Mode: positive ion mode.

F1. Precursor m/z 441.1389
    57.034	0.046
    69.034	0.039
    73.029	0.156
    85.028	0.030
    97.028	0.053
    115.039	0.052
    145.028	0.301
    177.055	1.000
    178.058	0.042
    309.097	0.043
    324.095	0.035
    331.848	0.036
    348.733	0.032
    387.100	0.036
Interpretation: Tentative composition C20H25O11+. Eluted at 165 s.
Fragment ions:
57.034: C3H5O+
73.029: C3H5O2+
97.028: C5H5O2+
115.039: C5H7O3+
145.028: C9H5O2+
177.055: C10H9O3+
309.097: C15H17O7+ (C5H8O4 lost)

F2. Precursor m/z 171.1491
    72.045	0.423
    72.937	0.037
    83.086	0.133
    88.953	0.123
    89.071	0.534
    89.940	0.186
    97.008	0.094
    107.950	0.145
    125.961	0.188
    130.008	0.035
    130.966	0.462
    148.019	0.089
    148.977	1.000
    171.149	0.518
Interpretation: Tentative composition C9H19N2O+. Much of the strong signal is not assigned to this ion. Eluted at 166 s.

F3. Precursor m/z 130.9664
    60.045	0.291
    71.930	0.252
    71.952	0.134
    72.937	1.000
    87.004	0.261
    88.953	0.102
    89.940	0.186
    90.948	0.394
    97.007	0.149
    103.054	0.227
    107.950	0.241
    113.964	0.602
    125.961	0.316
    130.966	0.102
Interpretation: Likely inorganic or metal-containing ion. Eluted at 166 s.

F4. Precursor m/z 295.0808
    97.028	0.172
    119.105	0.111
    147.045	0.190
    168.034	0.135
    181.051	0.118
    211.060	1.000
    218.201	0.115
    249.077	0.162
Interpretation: Tentative composition C14H15O7+. Eluted at 167 s.
Fragment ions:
97.028: C5H5O2+ (C9H10O5 lost)
147.045: C9H7O2+ (C5H8O5 lost)
211.060: C10H11O5+ (C4H4O2 lost)
Structure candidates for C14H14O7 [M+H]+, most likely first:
17% (4,6-diacetyloxy-2,3-dihydro-1-benzofuran-3-yl) acetate, CC(=O)Oc1cc2c(c(OC(C)=O)c1)C(OC(C)=O)CO2
83% other

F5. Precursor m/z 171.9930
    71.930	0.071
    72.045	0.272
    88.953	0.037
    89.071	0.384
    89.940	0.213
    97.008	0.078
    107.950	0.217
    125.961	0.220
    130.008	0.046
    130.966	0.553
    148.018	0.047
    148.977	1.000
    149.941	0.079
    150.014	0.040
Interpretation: Likely inorganic or metal-containing ion. Eluted at 169 s.

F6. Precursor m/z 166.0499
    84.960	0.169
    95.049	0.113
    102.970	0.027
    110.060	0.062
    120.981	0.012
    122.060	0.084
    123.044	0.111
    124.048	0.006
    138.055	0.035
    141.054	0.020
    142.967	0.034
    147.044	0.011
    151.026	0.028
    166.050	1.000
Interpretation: [M+H]+ of C8H7NO3; best candidate, uncertain: Coixol, COc1ccc2nc(O)oc2c1. Eluted at 171 s.
Fragment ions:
95.049: C6H7O+ (C2HNO2 lost)
110.060: C6H8NO+ (C2O2 lost)
122.060: C7H8NO+ (CO2 lost)
123.044: C7H7O2+ (HNCO lost)
138.055: C7H8NO2+ (CO lost)
151.026: C7H5NO3+•
166.050: precursor
Structure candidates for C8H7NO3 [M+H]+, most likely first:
64% Coixol, COc1ccc2nc(O)oc2c1
5% 5-methoxy-3H-1,3-benzoxazol-2-one, COc1ccc2oc(=O)[nH]c2c1
31% other

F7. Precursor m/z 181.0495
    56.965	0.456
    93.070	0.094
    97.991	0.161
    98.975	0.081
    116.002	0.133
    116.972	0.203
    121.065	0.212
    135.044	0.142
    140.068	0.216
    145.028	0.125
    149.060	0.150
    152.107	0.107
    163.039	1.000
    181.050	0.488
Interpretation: Likely Caffeic acid, O=C(O)C=Cc1ccc(O)c(O)c1 or a close isomer (C9H8O4, [M+H]+). Eluted at 175 s.
Fragment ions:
93.070: C7H9+ (C2O4 lost)
135.044: C8H7O2+ (CH2O2 lost)
145.028: C9H5O2+ (2 H2O lost)
163.039: C9H7O3+ (H2O lost)
181.050: precursor
Structure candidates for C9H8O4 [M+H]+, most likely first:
36% Caffeic acid, O=C(O)C=Cc1ccc(O)c(O)c1
64% other

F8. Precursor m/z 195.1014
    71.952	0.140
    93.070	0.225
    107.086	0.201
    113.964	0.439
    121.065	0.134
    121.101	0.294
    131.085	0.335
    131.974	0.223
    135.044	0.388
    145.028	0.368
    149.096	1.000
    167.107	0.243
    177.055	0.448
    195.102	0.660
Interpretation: C11H15O3+; most likely C11H14O3 as [M+H]+. No structure assigned. Eluted at 177 s.
Fragment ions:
93.070: C7H9+ (C4H6O3 lost)
107.086: C8H11+ (C3H4O3 lost)
121.065: C8H9O+ (C3H6O2 lost)
121.101: C9H13+ (C2H2O3 lost)
131.085: C10H11+ (CH2O2 + H2O lost)
135.044: C8H7O2+ (C3H8O lost)
149.096: C10H13O+ (CH2O2 lost)
167.107: C10H15O2+ (CO lost)
195.102: precursor

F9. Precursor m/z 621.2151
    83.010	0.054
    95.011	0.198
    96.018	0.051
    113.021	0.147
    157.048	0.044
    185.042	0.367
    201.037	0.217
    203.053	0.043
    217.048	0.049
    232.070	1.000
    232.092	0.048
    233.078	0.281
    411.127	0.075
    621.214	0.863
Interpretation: [M+Na]+ of C28H38O14; a weak lead is COc1cc(C(O)C(COC2OC(CO)C(O)C(O)C2O)Oc2c(OC)cc(C=CCO)cc2OC)cc(OC)c1O or something close to it. Eluted at 178 s.
Fragment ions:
83.010: C2H4NaO2+
95.011: C3H4NaO2+
113.021: C3H6NaO3+
157.048: C5H10NaO4+
185.042: C6H10NaO5+
201.037: C6H10NaO6+
203.053: C6H12NaO6+
217.048: C10H10NaO4+
232.070: C11H13NaO4+•
233.078: C11H14NaO4+
621.214: precursor
Structure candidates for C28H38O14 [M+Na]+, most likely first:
12% COc1cc(C(O)C(COC2OC(CO)C(O)C(O)C2O)Oc2c(OC)cc(C=CCO)cc2OC)cc(OC)c1O
4% COc1cc(C(O)C(COC2C(O)OC(CO)C(O)C2O)Oc2c(OC)cc(C=CCO)cc2OC)cc(OC)c1O
4% COc1cc(C(OC2OC(CO)C(O)C(O)C2O)C(CO)Oc2c(OC)cc(C=CCO)cc2OC)cc(OC)c1O
80% other

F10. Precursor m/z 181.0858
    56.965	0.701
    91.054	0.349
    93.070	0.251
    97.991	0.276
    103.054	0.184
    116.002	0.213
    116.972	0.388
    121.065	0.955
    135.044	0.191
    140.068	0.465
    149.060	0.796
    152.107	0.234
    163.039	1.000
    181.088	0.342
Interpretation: Ion formula C10H13O3+; adduct and structure open. Eluted at 178 s.

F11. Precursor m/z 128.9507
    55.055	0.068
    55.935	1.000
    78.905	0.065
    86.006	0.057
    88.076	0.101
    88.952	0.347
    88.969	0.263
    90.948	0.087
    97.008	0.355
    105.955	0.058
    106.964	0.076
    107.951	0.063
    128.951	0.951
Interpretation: Likely inorganic or metal-containing ion. Eluted at 179 s.

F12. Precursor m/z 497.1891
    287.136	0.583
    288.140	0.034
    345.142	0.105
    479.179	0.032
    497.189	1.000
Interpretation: Tentative formulas, best first: C20H34ClN2O10+ (score 0.08, explains 74%). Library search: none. Eluted at 180 s.

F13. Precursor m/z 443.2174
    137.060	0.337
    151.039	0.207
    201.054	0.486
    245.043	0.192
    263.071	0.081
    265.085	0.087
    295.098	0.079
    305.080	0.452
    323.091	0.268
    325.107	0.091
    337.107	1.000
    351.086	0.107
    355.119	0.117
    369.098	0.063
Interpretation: Tentative composition C24H31N2O6+. Much of the strong signal is not assigned to this ion. Eluted at 181 s.

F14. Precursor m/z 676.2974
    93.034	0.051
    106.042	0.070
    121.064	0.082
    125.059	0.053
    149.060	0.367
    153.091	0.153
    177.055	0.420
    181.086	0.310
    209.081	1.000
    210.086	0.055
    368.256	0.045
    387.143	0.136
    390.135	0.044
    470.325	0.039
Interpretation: C34H46NO13+; most likely C34H42O13 as [M+NH4]+. No structure assigned. Eluted at 185 s.
Fragment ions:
93.034: C6H5O+
121.064: C8H9O+
125.059: C7H9O2+
149.060: C9H9O2+
153.091: C9H13O2+
177.055: C10H9O3+
181.086: C10H13O3+
209.081: C11H13O4+
387.143: C21H23O7+

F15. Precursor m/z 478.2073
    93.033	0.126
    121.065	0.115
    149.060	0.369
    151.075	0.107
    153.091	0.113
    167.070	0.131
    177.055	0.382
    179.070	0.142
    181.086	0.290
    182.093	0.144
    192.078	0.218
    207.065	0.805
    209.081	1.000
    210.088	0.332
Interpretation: Tentative composition C24H32NO9+. Eluted at 186 s.
Fragment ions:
93.033: C6H5O+
121.065: C8H9O+
149.060: C9H9O2+
151.075: C9H11O2+
153.091: C9H13O2+
167.070: C9H11O3+
177.055: C10H9O3+
179.070: C10H11O3+
181.086: C10H13O3+
182.093: C10H14O3+•
192.078: C11H12O3+•
207.065: C11H11O4+
209.081: C11H13O4+
210.088: C11H14O4+•

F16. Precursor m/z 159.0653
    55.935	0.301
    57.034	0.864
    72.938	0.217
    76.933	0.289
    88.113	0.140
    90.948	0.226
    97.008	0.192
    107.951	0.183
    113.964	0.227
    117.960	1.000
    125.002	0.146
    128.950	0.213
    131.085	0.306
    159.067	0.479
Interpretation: Tentative composition C7H11O4+. A better scan would help confirm this. Eluted at 187 s.

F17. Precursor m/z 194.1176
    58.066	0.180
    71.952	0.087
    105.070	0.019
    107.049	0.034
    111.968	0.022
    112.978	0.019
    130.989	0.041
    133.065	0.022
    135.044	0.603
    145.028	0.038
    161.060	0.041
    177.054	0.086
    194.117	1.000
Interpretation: C11H16NO2+; most likely C11H16NO2 as [M]+. No structure assigned. A better scan would help confirm this. Eluted at 187 s.
Fragment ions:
58.066: C3H8N+ (C8H8O2 lost)
107.049: C7H7O+ (C4H9NO lost)
135.044: C8H7O2+ (C3H9N lost)
194.117: precursor
Structure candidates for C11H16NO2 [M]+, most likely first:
43% (4-carboxyphenyl)methyl-trimethylazanium, C[N+](C)(C)Cc1ccc(C(=O)O)cc1
3% (3-carboxyphenyl)methyl-trimethylazanium, C[N+](C)(C)Cc1cccc(C(=O)O)c1
54% other

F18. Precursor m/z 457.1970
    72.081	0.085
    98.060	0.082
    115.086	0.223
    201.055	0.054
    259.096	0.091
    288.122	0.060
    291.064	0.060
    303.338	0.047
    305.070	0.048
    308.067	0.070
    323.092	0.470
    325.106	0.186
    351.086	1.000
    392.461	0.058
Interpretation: Ion formula C24H29N2O7+; adduct and structure open. A better scan would help confirm this. Much of the strong signal is not assigned to this ion. Eluted at 188 s.

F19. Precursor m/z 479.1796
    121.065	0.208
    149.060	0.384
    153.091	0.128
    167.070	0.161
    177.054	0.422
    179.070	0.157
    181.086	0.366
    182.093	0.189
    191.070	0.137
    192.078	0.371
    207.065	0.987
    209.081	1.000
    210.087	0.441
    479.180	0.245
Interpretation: Fragments with one fitting formula: 121.065 C8H9O+. No confident formula. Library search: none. Eluted at 188 s.

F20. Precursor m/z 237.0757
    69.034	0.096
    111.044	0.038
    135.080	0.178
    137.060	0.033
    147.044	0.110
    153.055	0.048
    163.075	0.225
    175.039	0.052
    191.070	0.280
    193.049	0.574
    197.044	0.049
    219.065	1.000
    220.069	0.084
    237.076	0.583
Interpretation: [M+H]+ of C12H12O5; best candidate, uncertain: Radicinin, CC=Cc1cc2c(c(=O)o1)C(=O)C(O)C(C)O2. Eluted at 190 s.
Fragment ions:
69.034: C4H5O+ (C8H8O4 lost)
135.080: C9H11O+ (C3H2O4 lost)
147.044: C9H7O2+ (C3H6O3 lost)
153.055: C8H9O3+ (C4H4O2 lost)
163.075: C10H11O2+ (C2H2O3 lost)
175.039: C10H7O3+ (C2H6O2 lost)
191.070: C11H11O3+ (CH2O2 lost)
193.049: C10H9O4+ (C2H4O lost)
197.044: C9H9O5+ (C3H4 lost)
219.065: C12H11O4+ (H2O lost)
237.076: precursor
Structure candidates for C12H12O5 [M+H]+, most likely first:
65% Radicinin, CC=Cc1cc2c(c(=O)o1)C(=O)C(O)C(C)O2
35% other

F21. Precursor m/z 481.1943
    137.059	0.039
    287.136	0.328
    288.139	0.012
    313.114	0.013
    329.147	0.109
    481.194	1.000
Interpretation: Tentative formulas, best first: C24H30N2NaO7+ (score 0.46, explains 68%). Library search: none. Eluted at 192 s.

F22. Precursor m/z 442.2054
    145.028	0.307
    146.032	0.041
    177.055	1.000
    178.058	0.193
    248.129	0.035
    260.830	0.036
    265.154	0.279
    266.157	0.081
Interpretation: Likely Diferuloyl putrescine, COc1cc(C=CC(=O)NCCCCNC(=O)C=Cc2ccc(O)c(OC)c2)ccc1O (C24H28N2O6, [M+H]+). The selected precursor is its M+1 isotope peak. Eluted at 192 s.

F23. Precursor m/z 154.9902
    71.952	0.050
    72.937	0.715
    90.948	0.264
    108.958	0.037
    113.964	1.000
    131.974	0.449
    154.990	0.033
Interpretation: Likely inorganic or metal-containing ion. Eluted at 194 s.

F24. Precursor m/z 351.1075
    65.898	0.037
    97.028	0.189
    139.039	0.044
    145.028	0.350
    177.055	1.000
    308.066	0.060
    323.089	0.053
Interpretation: Ion formula C17H19O8+; adduct and structure open. Eluted at 198 s.
Fragment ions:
97.028: C5H5O2+
139.039: C7H7O3+
145.028: C9H5O2+
177.055: C10H9O3+ (C7H10O5 lost)
Structure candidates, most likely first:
30% 3-O-Feruloylquinic acid, COc1cc(C=CC(=O)OC2CC(O)(C(=O)O)CC(O)C2O)ccc1O as [M+H-H2O]+
5% COc1cc(C=CC(=O)OC2CC(C(=O)O)=CC(O)C2O)ccc1O as [M+H]+
65% other

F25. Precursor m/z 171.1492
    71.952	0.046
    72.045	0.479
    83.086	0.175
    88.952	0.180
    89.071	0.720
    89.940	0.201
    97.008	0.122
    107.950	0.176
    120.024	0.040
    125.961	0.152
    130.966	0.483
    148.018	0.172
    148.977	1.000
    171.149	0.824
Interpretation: Tentative composition C9H19N2O+. Much of the strong signal is not assigned to this ion. Eluted at 199 s.

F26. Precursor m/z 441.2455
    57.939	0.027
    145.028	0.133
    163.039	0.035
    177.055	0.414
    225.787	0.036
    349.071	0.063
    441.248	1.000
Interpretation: Tentative composition C21H38NaO8+. A better scan would help confirm this. Eluted at 200 s.
Fragment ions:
145.028: C9H5O2+
163.039: C9H7O3+
177.055: C10H9O3+
441.248: precursor

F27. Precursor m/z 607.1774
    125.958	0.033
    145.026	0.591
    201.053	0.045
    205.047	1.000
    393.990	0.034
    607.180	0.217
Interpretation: [M+Na]+ of C30H32O12; a weak lead is benzoylpaeoniflorin, CC12CC3(O)OC(O1)C1(COC(=O)c4ccccc4)C3CC21OC1OC(COC(=O)c2ccccc2)C(O)C(O)C1O or something close to it. Eluted at 201 s.
Fragment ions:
145.026: C7H6NaO2+
201.053: C10H10NaO3+
205.047: C9H10NaO4+
607.180: precursor
Structure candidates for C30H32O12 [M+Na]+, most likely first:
22% benzoylpaeoniflorin, CC12CC3(O)OC(O1)C1(COC(=O)c4ccccc4)C3CC21OC1OC(COC(=O)c2ccccc2)C(O)C(O)C1O
13% COC1OC2(C)CC(=O)C3CC2(OC2OC(OC(=O)c4ccccc4)C(O)C(O)C2O)C13COC(=O)c1ccccc1
10% COC12CC3(C)OC(O1)C1(COC(=O)c4ccccc4)C2CC31OC1OC(OC(=O)c2ccccc2)C(O)C(O)C1O
6% 2'-O-Benzoylpaeoniflorin, CC12CC3(O)OC(O1)C1(COC(=O)c4ccccc4)C3CC21OC1OC(CO)C(O)C(O)C1OC(=O)c1ccccc1
49% other

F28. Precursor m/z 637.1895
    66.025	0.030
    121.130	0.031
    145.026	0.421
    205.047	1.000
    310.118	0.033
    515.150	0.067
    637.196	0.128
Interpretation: C31H34NaO13+; most likely C31H34O13 as [M+Na]+. No structure assigned. Eluted at 202 s.
Fragment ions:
145.026: C7H6NaO2+
205.047: C9H10NaO4+
637.196: precursor

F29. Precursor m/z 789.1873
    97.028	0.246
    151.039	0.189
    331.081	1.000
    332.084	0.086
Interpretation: Tentative composition C36H37O20+. Eluted at 210 s.
Fragment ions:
97.028: C5H5O2+
151.039: C8H7O3+
331.081: C17H15O7+

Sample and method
Source given for the study: C57BL/6N
Instrument: Q Exactive
Time: necropsy
Method: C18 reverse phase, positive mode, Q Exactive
Material: rodent bedding
Latitude and longitude as deposited: 42.06 N, 87.67 W
Extract: methanol-water (1:1)
Title: ONR Primary - Stool
